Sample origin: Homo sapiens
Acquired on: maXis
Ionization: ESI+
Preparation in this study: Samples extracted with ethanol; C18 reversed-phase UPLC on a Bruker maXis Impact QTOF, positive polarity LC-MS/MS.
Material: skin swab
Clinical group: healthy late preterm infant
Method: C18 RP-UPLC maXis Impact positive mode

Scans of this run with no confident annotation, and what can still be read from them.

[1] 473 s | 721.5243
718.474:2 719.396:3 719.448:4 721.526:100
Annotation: Composition C40H74NaO9+; not identified further. This ion alone may not settle the call.

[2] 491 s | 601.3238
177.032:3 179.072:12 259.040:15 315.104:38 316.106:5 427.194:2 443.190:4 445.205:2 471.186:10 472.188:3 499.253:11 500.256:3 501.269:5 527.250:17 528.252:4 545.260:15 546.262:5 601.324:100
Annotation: Formula candidates: C30H49O12+, score 0.35. Losses from the precursor: C4H8 to 545.260.

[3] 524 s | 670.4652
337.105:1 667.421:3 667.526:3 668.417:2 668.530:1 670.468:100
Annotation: Ion formula probably C38H65NNaO7+. This ion alone may not settle the call.
